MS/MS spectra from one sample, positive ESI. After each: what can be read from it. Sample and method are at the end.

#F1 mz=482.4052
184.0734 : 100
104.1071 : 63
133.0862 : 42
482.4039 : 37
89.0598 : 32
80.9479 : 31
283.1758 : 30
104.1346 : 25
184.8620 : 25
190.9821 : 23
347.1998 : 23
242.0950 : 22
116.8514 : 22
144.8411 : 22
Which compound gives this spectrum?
No confident match or formula. The spectrum may be mixed. tR 4.2 min. Energy setting: 21.

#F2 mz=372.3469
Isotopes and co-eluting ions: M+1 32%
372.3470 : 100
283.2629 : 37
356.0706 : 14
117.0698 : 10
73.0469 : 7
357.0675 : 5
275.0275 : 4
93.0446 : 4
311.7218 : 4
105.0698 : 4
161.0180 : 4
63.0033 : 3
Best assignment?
No confident match or formula. tR 4.3 min. Energy setting: 21.

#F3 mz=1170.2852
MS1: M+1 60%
1170.2850 : 100 C60H52NO24+ (precursor)
1153.2611 : 93 C60H49O24+ loss of NH3
577.1334 : 60
385.0925 : 40 C20H17O8+
193.0497 : 30 C10H9O4+
1154.2606 : 11
149.0235 : 6 C8H5O3+
741.6172 : 5
728.5253 : 5
271.1118 : 5 C20H15O+
536.8675 : 5
Best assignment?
Ion formula probably C60H52NO24+. tR 4.4 min. Energy setting: 21.

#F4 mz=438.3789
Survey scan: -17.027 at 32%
438.3780 : 100 C23H52NO6+ (precursor)
421.3515 : 85 C23H49O6+ loss of NH3
239.1488 : 71 C10H23O6+
89.0598 : 43
85.1014 : 25 C6H13+
297.1078 : 20
168.0321 : 20
216.7841 : 19
299.0811 : 18
177.9398 : 18
77.0344 : 17
Which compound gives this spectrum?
Ion formula probably C23H52NO6+. tR 4.4 min. Energy setting: 21.
Candidates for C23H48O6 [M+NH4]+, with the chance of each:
  2-[2-[2-[2-(2-tridecoxyethoxy)ethoxy]ethoxy]ethoxy]ethanol, CCCCCCCCCCCCCOCCOCCOCCOCCOCCO (20%)
  CC(C)CC(C)CCCC(C)CCOCCOCCOCCOCCOCCO (3%)
  not listed (77%)

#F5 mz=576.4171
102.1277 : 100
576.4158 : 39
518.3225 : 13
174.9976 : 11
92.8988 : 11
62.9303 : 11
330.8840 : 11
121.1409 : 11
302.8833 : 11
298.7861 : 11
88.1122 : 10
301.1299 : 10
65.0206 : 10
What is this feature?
No confident match or formula. tR 4.5 min. Energy setting: 21.

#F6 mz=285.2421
285.2423 : 100 C17H33O3+ (precursor)
57.0699 : 6 C4H9+
95.0854 : 4 C7H11+
71.0855 : 4 C5H11+
109.1013 : 3 C8H13+
85.1014 : 3 C6H13+
67.0544 : 3 C5H7+
143.9977 : 3
80.9476 : 2
229.2150 : 2
198.8463 : 2
54.9508 : 2
86.0828 : 2
87.1061 : 2
Identity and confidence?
The ion is C17H33O3+. tR 4.5 min. Energy setting: 21.

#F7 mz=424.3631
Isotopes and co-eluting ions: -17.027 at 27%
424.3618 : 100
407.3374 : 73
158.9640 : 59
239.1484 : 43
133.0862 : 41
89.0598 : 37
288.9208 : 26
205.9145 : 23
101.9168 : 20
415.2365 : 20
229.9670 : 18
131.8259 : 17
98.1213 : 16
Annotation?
Likely Laureth-5, CCCCCCCCCCCCOCCOCCOCCOCCOCCO or a close isomer (C22H46O6, [M+NH4]+). tR 4.5 min. Energy setting: 21.

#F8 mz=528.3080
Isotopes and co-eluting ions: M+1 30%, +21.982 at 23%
387.2893 : 100 C25H39O3+
528.3068 : 52 C27H47NO7P+ (precursor)
84.2684 : 6
367.5857 : 6
68.1630 : 6
180.0338 : 6
156.3731 : 6
88.6849 : 5
61.2419 : 5
Identity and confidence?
Ion formula probably C27H47NO7P+. Class: Glycerophospholipids. This scan alone may not settle the call. tR 4.6 min. Energy setting: 21.

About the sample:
Source: Homo sapiens; human cytomegalovirus
Mass spectrometer: Thermo Orbitrap Exploris 240
Preparation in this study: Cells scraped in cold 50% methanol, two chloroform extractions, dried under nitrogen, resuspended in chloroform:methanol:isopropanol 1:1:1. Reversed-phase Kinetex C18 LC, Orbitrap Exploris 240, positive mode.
Sample: method: positive mode, reversed phase C18; time: 72 hours post infection; strain: primary human foreskin fibroblasts (HFF); treatment: HCMV infection with vehicle (water); material: cultured primary fibroblast cells
Data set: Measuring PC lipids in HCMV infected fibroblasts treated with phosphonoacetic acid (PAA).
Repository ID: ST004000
